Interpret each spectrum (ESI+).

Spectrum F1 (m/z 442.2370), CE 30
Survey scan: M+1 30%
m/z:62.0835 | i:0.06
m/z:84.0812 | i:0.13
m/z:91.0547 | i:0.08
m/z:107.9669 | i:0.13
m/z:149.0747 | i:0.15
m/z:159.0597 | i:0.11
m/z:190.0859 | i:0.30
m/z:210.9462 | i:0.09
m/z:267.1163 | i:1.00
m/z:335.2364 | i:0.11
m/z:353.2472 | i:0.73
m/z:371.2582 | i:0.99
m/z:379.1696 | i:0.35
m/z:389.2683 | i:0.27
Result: Fragments with one fitting formula: 91.0547 C7H7+, 84.0812 C5H10N+. Retention 755 s.

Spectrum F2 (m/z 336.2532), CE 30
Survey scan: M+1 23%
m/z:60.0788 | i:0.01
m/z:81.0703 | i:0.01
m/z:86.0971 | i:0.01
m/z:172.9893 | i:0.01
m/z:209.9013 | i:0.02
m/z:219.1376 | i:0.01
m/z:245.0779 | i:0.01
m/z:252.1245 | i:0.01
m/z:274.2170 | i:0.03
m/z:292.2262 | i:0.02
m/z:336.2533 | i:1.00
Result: Composition C20H34NO3+; not identified further. Retention 767 s.

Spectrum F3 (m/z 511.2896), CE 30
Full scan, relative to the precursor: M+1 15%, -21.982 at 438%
m/z:142.0640 | i:0.07
m/z:179.1206 | i:0.07
m/z:184.1121 | i:0.10 | id:C13H14N+
m/z:301.1523 | i:0.13 | id:C15H22N2NaO3+
m/z:371.7480 | i:0.07
m/z:414.2362 | i:0.14 | id:C21H33N3NaO4+
m/z:511.2890 | i:1.00 | id:C26H40N4NaO5+ precursor
Result: C26H40N4NaO5+; most likely C26H40N4O5 as [M+Na]+. No structure assigned. A better scan would help confirm this. (p = 0.93). Retention 756 s.

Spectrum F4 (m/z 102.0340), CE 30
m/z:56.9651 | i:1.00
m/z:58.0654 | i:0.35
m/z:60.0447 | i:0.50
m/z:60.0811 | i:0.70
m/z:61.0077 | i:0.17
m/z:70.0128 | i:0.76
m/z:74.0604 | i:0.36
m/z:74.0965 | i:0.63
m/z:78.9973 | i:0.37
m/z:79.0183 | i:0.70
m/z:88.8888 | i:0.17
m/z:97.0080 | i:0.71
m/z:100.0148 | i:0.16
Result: No confident match or formula. The spectrum may be mixed. Retention 772 s.

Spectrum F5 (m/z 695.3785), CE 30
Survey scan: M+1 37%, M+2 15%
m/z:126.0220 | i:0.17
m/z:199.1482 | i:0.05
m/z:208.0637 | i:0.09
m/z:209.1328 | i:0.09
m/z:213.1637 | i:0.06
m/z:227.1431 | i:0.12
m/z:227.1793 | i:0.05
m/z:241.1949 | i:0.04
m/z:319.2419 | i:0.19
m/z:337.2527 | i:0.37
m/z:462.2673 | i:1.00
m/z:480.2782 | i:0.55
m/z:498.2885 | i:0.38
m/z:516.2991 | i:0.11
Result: Composition C32H59N2O12S+; not identified further. Retention 751 s.

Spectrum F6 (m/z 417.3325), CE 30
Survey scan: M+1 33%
m/z:72.0809 | i:0.14 | id:C4H10N+
m/z:81.0703 | i:0.03 | id:C6H9+
m/z:95.0855 | i:0.05 | id:C7H11+
m/z:100.0630 | i:0.02
m/z:167.0699 | i:0.05 | id:C9H11O3+
m/z:181.0499 | i:0.10 | id:C9H9O4+
m/z:191.0702 | i:0.15 | id:C11H11O3+
m/z:242.1756 | i:0.04 | id:C13H24NO3+
m/z:351.7765 | i:0.02
m/z:363.2992 | i:0.03
m/z:399.3242 | i:0.04
m/z:400.3078 | i:0.02
m/z:411.0606 | i:0.02
m/z:417.3322 | i:1.00 | id:C22H45N2O5+ precursor
Result: Tentative composition C22H45N2O5+. (p = 0.81). Retention 760 s.

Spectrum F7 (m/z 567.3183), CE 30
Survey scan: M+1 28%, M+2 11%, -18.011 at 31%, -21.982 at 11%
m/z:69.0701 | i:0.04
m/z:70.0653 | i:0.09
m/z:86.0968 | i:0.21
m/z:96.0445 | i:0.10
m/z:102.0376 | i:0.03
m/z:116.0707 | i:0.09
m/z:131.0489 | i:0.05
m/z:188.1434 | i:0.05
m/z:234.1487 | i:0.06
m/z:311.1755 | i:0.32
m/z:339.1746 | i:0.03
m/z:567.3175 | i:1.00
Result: Fragments with one fitting formula: 131.0489 C9H7O+, 116.0707 C5H10NO2+, 96.0445 C5H6NO+, 86.0968 C5H12N+, 70.0653 C4H8N+, 69.0701 C5H9+. Possible markers: 86.0968 (leucine or isoleucine immonium), 70.0653 (proline immonium). Formula candidates: C31H43N4O6+, score 0.12. Retention 758 s.

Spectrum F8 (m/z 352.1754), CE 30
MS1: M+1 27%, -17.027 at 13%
m/z:127.0754 | i:0.16 | id:C7H11O2+
m/z:177.0548 | i:0.79 | id:C10H9O3+
m/z:194.0561 | i:0.14
m/z:209.0808 | i:1.00 | id:C11H13O4+
m/z:251.0907 | i:0.12 | id:C13H15O5+
m/z:317.1400 | i:0.15
m/z:334.2055 | i:0.18
Result: C18H26NO6+; most likely C18H22O6 as [M+NH4]+. No structure assigned. (p = 0.85). Retention 767 s.
Ranked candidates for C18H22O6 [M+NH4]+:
0.13 COc1c(C)c2c(c(OC)c1CC=C(C)CCC(=O)O)C(=O)OC2
0.03 COC(=O)C=Cc1ccc(OC(=O)CCCCC(C)=O)c(OC)c1 (in silico)
0.84 something else

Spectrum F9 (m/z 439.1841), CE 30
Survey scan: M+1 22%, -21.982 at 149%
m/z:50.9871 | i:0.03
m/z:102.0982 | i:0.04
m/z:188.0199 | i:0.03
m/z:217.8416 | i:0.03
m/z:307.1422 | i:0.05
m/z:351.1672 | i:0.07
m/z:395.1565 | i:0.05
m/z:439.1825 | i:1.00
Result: Composition C22H28N2NaO6+; not identified further. This ion alone may not settle the call. Retention 752 s.

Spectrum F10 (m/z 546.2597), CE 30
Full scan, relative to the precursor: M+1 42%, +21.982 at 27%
m/z:70.0653 | i:0.09 | id:C4H8N+
m/z:72.0809 | i:0.08 | id:C4H10N+
m/z:74.0597 | i:0.05 | id:C3H8NO+
m/z:86.0972 | i:0.07 | id:C5H12N+
m/z:120.0808 | i:0.06 | id:C8H10N+
m/z:147.0441 | i:0.89 | id:C9H7O2+
m/z:204.1026 | i:0.19 | id:C12H14NO2+
m/z:219.1498 | i:0.12 | id:C13H19N2O+
m/z:364.2007 | i:0.38 | id:C19H28N2O5+•
m/z:382.2124 | i:1.00 | id:C22H28N3O3+
m/z:528.2513 | i:0.14 | id:C31H34N3O5+
Result: Tentative composition C31H36N3O6+. (p = 0.74). Retention 756 s.

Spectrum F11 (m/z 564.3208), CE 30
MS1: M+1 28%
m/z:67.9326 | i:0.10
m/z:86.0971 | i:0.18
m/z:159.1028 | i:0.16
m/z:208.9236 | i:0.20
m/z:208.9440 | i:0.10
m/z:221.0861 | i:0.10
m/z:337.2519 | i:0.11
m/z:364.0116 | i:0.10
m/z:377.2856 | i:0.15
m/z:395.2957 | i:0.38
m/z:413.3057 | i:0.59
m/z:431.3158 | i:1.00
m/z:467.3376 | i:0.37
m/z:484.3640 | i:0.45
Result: Composition C27H50NO9S+; not identified further. Retention 765 s.

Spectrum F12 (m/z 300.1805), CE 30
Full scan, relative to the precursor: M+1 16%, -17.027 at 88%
m/z:64.9507 | i:0.09
m/z:74.9597 | i:0.10
m/z:89.0602 | i:0.11 | id:C4H9O2+
m/z:151.0395 | i:0.28 | id:C8H7O3+
m/z:193.0855 | i:0.72
m/z:205.0859 | i:0.53 | id:C12H13O3+
m/z:211.0963 | i:0.38 | id:C11H15O4+
m/z:247.1332 | i:1.00 | id:C15H19O3+
m/z:283.1539 | i:0.25 | id:C15H23O5+
m/z:285.0094 | i:0.59
Result: C15H26NO5+; most likely C15H22O5 as [M+NH4]+. No structure assigned. (p = 0.70). Retention 750 s.

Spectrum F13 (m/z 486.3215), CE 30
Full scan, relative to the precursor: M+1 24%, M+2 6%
m/z:54.0334 | i:0.03 | id:C3H4N+
m/z:72.0443 | i:0.01 | id:C3H6NO+
m/z:95.0857 | i:0.01 | id:C7H11+
m/z:107.0854 | i:0.01 | id:C8H11+
m/z:119.0857 | i:0.02 | id:C9H11+
m/z:120.0808 | i:0.01 | id:C8H10N+
m/z:135.1169 | i:0.01 | id:C10H15+
m/z:147.1170 | i:0.02 | id:C11H15+
m/z:159.1172 | i:0.01 | id:C12H15+
m/z:161.1329 | i:0.01 | id:C12H17+
m/z:171.1173 | i:0.01 | id:C13H15+
m/z:173.1331 | i:0.01 | id:C13H17+
m/z:468.3129 | i:0.03
m/z:486.3216 | i:1.00 | id:C29H44NO5+ precursor
Result: C29H44NO5+; most likely C29H43NO5 as [M+H]+. No structure assigned. (p = 0.79). Retention 759 s.

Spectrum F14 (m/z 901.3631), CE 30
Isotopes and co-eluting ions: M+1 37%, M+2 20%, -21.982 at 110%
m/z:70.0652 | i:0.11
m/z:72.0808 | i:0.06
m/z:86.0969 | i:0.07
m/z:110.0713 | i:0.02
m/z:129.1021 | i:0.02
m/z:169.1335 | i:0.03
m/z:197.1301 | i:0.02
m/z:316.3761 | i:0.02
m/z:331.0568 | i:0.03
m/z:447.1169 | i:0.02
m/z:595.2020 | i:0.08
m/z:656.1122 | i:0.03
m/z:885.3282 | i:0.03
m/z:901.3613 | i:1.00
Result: Fragments with one fitting formula: 169.1335 C9H17N2O+, 129.1021 C6H13N2O+, 110.0713 C5H8N3+, 86.0969 C5H12N+, 72.0808 C4H10N+, 70.0652 C4H8N+. Possible markers: 110.0713 (histidine immonium), 86.0969 (leucine or isoleucine immonium), 70.0652 (proline immonium). Retention 764 s.

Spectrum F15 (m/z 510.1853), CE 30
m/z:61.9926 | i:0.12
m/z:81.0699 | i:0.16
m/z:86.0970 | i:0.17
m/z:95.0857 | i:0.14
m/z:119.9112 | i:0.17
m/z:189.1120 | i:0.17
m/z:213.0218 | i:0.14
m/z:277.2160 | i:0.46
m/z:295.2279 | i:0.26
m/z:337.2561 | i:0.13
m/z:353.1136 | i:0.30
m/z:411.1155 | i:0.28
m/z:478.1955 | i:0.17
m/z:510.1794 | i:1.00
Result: Fragments with one fitting formula: 95.0857 C7H11+, 81.0699 C6H9+. The spectrum may be mixed. Retention 767 s.

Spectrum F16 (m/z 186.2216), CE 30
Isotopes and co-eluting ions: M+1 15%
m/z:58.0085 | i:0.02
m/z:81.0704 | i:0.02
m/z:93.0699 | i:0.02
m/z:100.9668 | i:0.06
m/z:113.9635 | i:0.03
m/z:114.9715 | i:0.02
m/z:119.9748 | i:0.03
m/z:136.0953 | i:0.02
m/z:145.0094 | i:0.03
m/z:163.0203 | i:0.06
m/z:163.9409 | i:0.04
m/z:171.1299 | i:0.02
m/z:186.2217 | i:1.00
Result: Tentative composition C12H28N+. A better scan would help confirm this. Retention 754 s.

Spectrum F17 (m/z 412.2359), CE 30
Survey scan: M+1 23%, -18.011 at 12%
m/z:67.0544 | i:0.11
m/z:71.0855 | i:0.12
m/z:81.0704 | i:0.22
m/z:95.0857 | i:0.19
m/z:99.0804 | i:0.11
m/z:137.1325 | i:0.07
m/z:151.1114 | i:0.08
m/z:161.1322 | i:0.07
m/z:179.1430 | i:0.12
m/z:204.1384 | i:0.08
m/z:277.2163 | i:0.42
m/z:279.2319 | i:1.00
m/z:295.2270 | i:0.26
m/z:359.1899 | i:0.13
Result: Tentative composition C18H38NO7S+. Some main peaks are unassigned, so the spectrum may be mixed. Retention 753 s.

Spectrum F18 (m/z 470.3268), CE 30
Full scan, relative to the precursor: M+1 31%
m/z:72.0445 | i:0.02 | id:C3H6NO+
m/z:86.0973 | i:0.03 | id:C5H12N+
m/z:109.1015 | i:0.02 | id:C8H13+
m/z:121.1015 | i:0.02 | id:C9H13+
m/z:215.1280 | i:0.16 | id:C11H19O4+
m/z:259.1563 | i:0.02 | id:C16H21NO2+•
m/z:435.2571 | i:0.04
m/z:452.3289 | i:0.02
m/z:463.4270 | i:0.02
m/z:470.3283 | i:1.00 | id:C29H44NO4+ precursor
Result: Tentative composition C29H44NO4+. A better scan would help confirm this. (p = 0.81). Retention 756 s.
Ranked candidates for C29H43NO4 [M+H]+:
0.24 CC12CCC(N3CCCCC3)CC1(O)CCC1C2CCC2(C)C(c3ccc(=O)oc3)CCC12O
0.08 CC(=O)NCC(C)CCC(=O)C(C)=C1C(=O)CC2C3CC=C4CC(O)CCC4(C)C3CCC12C
0.07 CC12CCC(N3CCC(O)CC3)CC1CCC1C2CCC2(C)C(c3ccc(=O)oc3)CCC12O
0.05 CC12CCC(N3CCCC(O)C3)CC1CCC1C2CCC2(C)C(c3ccc(=O)oc3)CCC12O
0.56 something else

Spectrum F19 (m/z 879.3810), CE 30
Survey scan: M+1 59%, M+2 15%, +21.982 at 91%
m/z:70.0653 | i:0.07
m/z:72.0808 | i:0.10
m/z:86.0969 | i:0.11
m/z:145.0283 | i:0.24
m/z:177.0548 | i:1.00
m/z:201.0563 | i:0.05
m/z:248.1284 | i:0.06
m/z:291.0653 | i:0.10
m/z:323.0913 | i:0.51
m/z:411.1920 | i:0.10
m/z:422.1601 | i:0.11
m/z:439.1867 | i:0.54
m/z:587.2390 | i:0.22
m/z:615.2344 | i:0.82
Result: Fragments with one fitting formula: 86.0969 C5H12N+, 72.0808 C4H10N+, 70.0653 C4H8N+. Retention 764 s.

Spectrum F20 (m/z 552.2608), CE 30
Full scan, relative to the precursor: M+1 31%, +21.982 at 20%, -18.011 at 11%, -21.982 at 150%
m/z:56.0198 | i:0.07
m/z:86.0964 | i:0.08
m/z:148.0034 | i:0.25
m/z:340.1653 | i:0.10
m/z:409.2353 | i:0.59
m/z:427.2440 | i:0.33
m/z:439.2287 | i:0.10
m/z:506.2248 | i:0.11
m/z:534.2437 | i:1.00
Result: C26H43NNaO8S+; most likely C26H43NO8S as [M+Na]+. No structure assigned. Retention 759 s.

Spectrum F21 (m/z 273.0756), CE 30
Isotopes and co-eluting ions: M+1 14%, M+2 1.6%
m/z:84.0811 | i:0.01
m/z:95.0495 | i:0.04 | id:C6H7O+
m/z:107.0491 | i:0.12 | id:C7H7O+
m/z:123.0440 | i:0.37 | id:C7H7O2+
m/z:151.0390 | i:0.12 | id:C8H7O3+
m/z:153.0184 | i:0.05 | id:C7H5O4+
m/z:179.0340 | i:0.21 | id:C9H7O4+
m/z:199.0752 | i:0.01 | id:C13H11O2+
m/z:208.9150 | i:0.02
m/z:210.1281 | i:0.02
m/z:227.0701 | i:0.09 | id:C14H11O3+
m/z:245.0811 | i:0.02 | id:C14H13O4+
m/z:255.0651 | i:0.13 | id:C15H11O4+
m/z:273.0756 | i:1.00 | id:C15H13O5+ precursor
Result: Tentatively BIDD:ER0071, O=C1c2c(O)cc(O)cc2OCC1c1ccc(O)cc1 (C15H12O5, [M+H]+). (p = 0.52). Retention 753 s.
Ranked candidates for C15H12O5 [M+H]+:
0.52 BIDD:ER0071, O=C1c2c(O)cc(O)cc2OCC1c1ccc(O)cc1
0.18 6-Hydroxydihydrodaidzein, O=C1c2cc(O)c(O)cc2OCC1c1ccc(O)cc1
0.05 8-Hydroxydihydrodaidzein, O=C1c2ccc(O)c(O)c2OCC1c1ccc(O)cc1
0.04 7,8-dihydroxy-3-(4-hydroxyphenyl)-3,4-dihydrochromen-2-one, O=C1Oc2c(ccc(O)c2O)CC1c1ccc(O)cc1
0.21 something else

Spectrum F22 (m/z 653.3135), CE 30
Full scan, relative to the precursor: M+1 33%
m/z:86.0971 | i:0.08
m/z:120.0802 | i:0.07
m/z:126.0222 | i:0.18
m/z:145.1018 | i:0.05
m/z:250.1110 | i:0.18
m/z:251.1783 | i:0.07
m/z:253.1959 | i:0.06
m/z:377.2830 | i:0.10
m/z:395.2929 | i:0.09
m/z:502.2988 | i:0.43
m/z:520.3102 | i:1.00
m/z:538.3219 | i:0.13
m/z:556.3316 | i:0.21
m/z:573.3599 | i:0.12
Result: Fragments with one fitting formula: 145.1018 C11H13+. Retention 768 s.

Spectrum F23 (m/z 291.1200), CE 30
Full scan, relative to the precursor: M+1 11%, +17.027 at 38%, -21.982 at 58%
m/z:93.0703 | i:0.04 | id:C7H9+
m/z:105.0699 | i:0.04 | id:C8H9+
m/z:136.9595 | i:0.04
m/z:247.1309 | i:0.08 | id:C13H20NaO3+
m/z:273.1857 | i:0.06
m/z:291.1205 | i:1.00 | id:C14H20NaO5+ precursor
Result: Tentative composition C14H20NaO5+. (p = 0.84). Retention 763 s.
Ranked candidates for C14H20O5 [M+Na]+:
0.18 5-(3-ethoxycarbonylcyclopent-2-en-1-yl)-3-oxohexanoic acid, CCOC(=O)C1=CC(C(C)CC(=O)CC(=O)O)CC1
0.82 something else

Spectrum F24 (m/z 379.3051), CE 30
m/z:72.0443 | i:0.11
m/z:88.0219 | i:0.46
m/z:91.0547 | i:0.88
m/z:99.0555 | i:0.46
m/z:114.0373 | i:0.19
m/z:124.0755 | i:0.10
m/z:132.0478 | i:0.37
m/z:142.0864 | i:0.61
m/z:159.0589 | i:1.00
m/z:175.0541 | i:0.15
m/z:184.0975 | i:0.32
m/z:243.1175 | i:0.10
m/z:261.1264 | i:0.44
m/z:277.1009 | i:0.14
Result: Tentative composition C20H43O6+. This ion alone may not settle the call. The spectrum may be mixed. Retention 754 s.

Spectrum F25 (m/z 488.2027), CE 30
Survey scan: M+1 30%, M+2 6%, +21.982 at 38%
m/z:120.0810 | i:0.05 | id:C8H10N+
m/z:146.0965 | i:0.09 | id:C10H12N+
m/z:152.0707 | i:0.24 | id:C8H10NO2+
m/z:178.0503 | i:0.02
m/z:196.0606 | i:0.14 | id:C9H10NO4+
m/z:228.1022 | i:0.03
m/z:271.1440 | i:0.11 | id:C16H19N2O2+
m/z:283.1077 | i:0.18 | id:C16H15N2O3+
m/z:343.1291 | i:1.00 | id:C18H19N2O5+
m/z:343.1783 | i:0.03
m/z:343.1993 | i:0.02
m/z:366.3722 | i:0.01
m/z:371.1235 | i:0.15 | id:C19H19N2O6+
m/z:442.2021 | i:0.03
Result: C24H30N3O8+; most likely C24H29N3O8 as [M+H]+. No structure assigned. (p = 0.86). Retention 766 s.

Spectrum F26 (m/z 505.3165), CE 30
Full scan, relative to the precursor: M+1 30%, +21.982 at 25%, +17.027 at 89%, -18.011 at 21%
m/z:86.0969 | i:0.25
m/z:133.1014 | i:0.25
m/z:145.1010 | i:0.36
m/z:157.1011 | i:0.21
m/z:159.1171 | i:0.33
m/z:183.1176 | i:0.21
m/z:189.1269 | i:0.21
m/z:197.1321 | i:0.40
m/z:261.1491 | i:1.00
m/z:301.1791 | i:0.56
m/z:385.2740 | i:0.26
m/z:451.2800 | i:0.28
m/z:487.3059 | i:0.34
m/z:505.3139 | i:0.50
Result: Mass differences fit H2O to 487.3059. Fragments with one fitting formula: 159.1171 C12H15+, 157.1011 C12H13+, 145.1010 C11H13+, 133.1014 C10H13+, 86.0969 C5H12N+. Possible markers: 86.0969 (leucine or isoleucine immonium). Retention 768 s.

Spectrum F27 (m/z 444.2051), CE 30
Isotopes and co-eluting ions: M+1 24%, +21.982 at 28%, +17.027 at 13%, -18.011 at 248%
m/z:70.0650 | i:0.42 | id:C4H8N+
m/z:86.0969 | i:0.13 | id:C5H12N+
m/z:108.1465 | i:0.10
m/z:112.9479 | i:0.09
m/z:130.0864 | i:1.00 | id:C6H12NO2+
m/z:159.1030 | i:0.10
m/z:165.0911 | i:0.81 | id:C10H13O2+
m/z:203.1078 | i:0.17 | id:C13H15O2+
m/z:283.1701 | i:0.13 | id:C19H23O2+
m/z:301.1814 | i:0.49
m/z:357.2626 | i:0.13
m/z:426.1941 | i:0.64 | id:C21H32NO6S+
Result: Tentative composition C21H34NO7S+. This ion alone may not settle the call. (p = 0.79). Retention 768 s.

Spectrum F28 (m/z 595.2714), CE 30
m/z:70.0651 | i:0.22 | id:C4H8N+
m/z:86.0969 | i:1.00 | id:C5H12N+
m/z:120.0807 | i:0.17 | id:C8H10N+
m/z:126.0218 | i:0.19 | id:C2H8NO3S+
m/z:129.1024 | i:0.26 | id:C6H13N2O+
m/z:144.1480 | i:0.11
m/z:187.1451 | i:0.13 | id:C9H19N2O2+
m/z:218.1841 | i:0.11
m/z:333.1765 | i:0.10
m/z:337.2525 | i:0.22
m/z:361.3777 | i:0.11
m/z:462.2669 | i:0.88
m/z:480.2754 | i:0.30
m/z:498.2906 | i:0.17
Result: Tentative composition C26H47N2O9S2+. This ion alone may not settle the call. (p = 0.74) The spectrum may be mixed. Retention 762 s.

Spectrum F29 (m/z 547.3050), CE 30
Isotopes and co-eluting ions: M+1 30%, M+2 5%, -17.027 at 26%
m/z:56.9162 | i:0.03
m/z:93.0701 | i:0.02
m/z:95.0858 | i:0.04
m/z:126.0220 | i:0.18 | id:C2H8NO3S+
m/z:147.1170 | i:0.02
m/z:208.0642 | i:0.02
m/z:295.2425 | i:0.02
m/z:305.2265 | i:0.02
m/z:323.2376 | i:0.03
m/z:351.2327 | i:0.03
m/z:369.2428 | i:0.02
m/z:387.2530 | i:0.49 | id:C24H35O4+
m/z:494.2565 | i:0.03
m/z:512.2679 | i:1.00 | id:C26H42NO7S+
Result: Tentative composition C26H47N2O8S+. (p = 0.54). Retention 757 s.

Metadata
Mass spectrometer: Thermo Q Exactive Orbitrap
Sample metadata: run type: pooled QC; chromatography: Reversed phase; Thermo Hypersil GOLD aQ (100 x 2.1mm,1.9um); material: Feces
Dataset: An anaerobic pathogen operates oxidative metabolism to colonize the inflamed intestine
